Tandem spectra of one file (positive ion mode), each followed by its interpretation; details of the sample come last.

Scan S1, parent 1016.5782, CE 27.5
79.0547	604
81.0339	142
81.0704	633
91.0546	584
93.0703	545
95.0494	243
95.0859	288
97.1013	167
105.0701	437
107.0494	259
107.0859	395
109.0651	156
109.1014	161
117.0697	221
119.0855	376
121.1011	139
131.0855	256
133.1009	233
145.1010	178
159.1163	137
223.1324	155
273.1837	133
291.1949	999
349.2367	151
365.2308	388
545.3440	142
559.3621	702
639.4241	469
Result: Tentative composition C51H86NO19+.
Peaks: 79.0547 C6H7+; 81.0339 C5H5O+; 81.0704 C6H9+; 91.0546 C7H7+; 93.0703 C7H9+; 95.0494 C6H7O+; 95.0859 C7H11+; 97.1013 C7H13+; 105.0701 C8H9+; 107.0494 C7H7O+; 107.0859 C8H11+; 109.0651 C7H9O+; 109.1014 C8H13+; 117.0697 C9H9+; 119.0855 C9H11+; 121.1011 C9H13+; 131.0855 C10H11+; 133.1009 C10H13+; 145.1010 C11H13+; 159.1163 C12H15+; 223.1324 C13H19O3+; 291.1949 C18H27O3+; 349.2367 C21H33O4+; 559.3621 C33H51O7+; 639.4241 C39H59O7+

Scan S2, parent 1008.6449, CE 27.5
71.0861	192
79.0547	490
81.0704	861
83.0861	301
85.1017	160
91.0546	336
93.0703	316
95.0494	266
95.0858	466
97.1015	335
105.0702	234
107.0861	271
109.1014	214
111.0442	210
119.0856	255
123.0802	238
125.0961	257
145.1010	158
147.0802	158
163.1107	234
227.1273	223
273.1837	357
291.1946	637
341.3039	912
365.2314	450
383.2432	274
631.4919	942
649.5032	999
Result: Low-mass fragments fit 145.1010 C11H13+, 125.0961 C8H13O+, 119.0856 C9H11+, 111.0442 C6H7O2+, 109.1014 C8H13+, 107.0861 C8H11+, 105.0702 C8H9+, 97.1015 C7H13+, 95.0858 C7H11+, 95.0494 C6H7O+, 93.0703 C7H9+, 91.0546 C7H7+, 85.1017 C6H13+, 83.0861 C6H11+, 81.0704 C6H9+, 79.0547 C6H7+, 71.0861 C5H11+. No confident formula. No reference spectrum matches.

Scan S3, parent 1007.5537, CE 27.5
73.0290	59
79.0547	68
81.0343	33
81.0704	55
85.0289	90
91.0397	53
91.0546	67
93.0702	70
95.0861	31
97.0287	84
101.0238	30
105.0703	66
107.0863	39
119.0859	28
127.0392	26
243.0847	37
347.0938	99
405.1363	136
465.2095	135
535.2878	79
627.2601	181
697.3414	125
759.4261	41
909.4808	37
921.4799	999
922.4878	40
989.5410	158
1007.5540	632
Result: Low-mass fragments fit 105.0703 C8H9+, 97.0287 C5H5O2+, 93.0702 C7H9+, 91.0546 C7H7+, 91.0397 C3H7O3+, 85.0289 C4H5O2+, 81.0704 C6H9+, 79.0547 C6H7+, 73.0290 C3H5O2+. No confident formula. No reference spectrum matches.

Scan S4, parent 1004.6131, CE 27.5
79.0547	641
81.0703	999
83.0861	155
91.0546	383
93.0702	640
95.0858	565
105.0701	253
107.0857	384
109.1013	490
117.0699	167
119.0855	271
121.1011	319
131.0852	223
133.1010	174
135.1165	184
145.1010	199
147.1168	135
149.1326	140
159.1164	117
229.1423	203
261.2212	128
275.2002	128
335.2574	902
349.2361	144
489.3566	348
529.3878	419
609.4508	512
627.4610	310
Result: Low-mass fragments fit 159.1164 C12H15+, 149.1326 C11H17+, 147.1168 C11H15+, 145.1010 C11H13+, 135.1165 C10H15+, 133.1010 C10H13+, 131.0852 C10H11+, 121.1011 C9H13+, 119.0855 C9H11+, 117.0699 C9H9+, 109.1013 C8H13+, 107.0857 C8H11+, 105.0701 C8H9+, 95.0858 C7H11+, 93.0702 C7H9+, 91.0546 C7H7+, 83.0861 C6H11+, 81.0703 C6H9+, 79.0547 C6H7+. No confident formula. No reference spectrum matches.

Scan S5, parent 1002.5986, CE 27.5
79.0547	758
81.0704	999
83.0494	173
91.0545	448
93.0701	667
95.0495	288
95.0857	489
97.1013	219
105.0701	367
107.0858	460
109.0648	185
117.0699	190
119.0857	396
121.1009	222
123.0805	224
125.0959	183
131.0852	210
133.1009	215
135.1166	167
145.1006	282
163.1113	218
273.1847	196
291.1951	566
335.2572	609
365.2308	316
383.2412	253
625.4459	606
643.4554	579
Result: C51H88NO18+; most likely C51H84O18 as [M+NH4]+. No structure assigned.
Peaks: 79.0547 C6H7+; 81.0704 C6H9+; 83.0494 C5H7O+; 91.0545 C7H7+; 93.0701 C7H9+; 95.0495 C6H7O+; 95.0857 C7H11+; 97.1013 C7H13+; 105.0701 C8H9+; 107.0858 C8H11+; 109.0648 C7H9O+; 117.0699 C9H9+; 119.0857 C9H11+; 121.1009 C9H13+; 123.0805 C8H11O+; 125.0959 C8H13O+; 131.0852 C10H11+; 133.1009 C10H13+; 135.1166 C10H15+; 145.1006 C11H13+; 163.1113 C11H15O+; 273.1847 C18H25O2+; 291.1951 C18H27O3+; 335.2572 C21H35O3+; 625.4459 C39H61O6+; 643.4554 C39H63O7+

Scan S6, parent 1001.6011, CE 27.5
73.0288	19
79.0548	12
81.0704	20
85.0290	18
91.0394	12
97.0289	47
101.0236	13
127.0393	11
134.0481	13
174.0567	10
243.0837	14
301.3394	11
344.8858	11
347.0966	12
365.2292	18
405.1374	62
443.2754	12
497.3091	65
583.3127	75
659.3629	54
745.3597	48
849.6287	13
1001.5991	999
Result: Low-mass fragments fit 127.0393 C6H7O3+, 101.0236 C4H5O3+, 97.0289 C5H5O2+, 91.0394 C3H7O3+, 85.0290 C4H5O2+, 81.0704 C6H9+, 79.0548 C6H7+, 73.0288 C3H5O2+. No confident formula. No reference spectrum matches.

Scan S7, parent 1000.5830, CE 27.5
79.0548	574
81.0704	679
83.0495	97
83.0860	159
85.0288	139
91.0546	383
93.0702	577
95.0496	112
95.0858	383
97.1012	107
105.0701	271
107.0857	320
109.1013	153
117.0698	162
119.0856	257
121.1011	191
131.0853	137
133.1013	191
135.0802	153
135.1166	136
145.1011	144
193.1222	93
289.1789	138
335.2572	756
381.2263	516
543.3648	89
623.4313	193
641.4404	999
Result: Tentative composition C51H86NO18+.
Peaks: 79.0548 C6H7+; 81.0704 C6H9+; 83.0495 C5H7O+; 83.0860 C6H11+; 85.0288 C4H5O2+; 91.0546 C7H7+; 93.0702 C7H9+; 95.0496 C6H7O+; 95.0858 C7H11+; 97.1012 C7H13+; 105.0701 C8H9+; 107.0857 C8H11+; 109.1013 C8H13+; 117.0698 C9H9+; 119.0856 C9H11+; 121.1011 C9H13+; 131.0853 C10H11+; 133.1013 C10H13+; 135.0802 C9H11O+; 135.1166 C10H15+; 145.1011 C11H13+; 193.1222 C12H17O2+; 289.1789 C18H25O3+; 335.2572 C21H35O3+; 381.2263 C21H33O6+; 623.4313 C39H59O6+; 641.4404 C39H61O7+

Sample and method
Source given for the study: Cercis glabra
Mass spectrometer: Q Exactive
Dataset: Reference metabolome of Cercis glabra, several tissues, redundant spectra removed
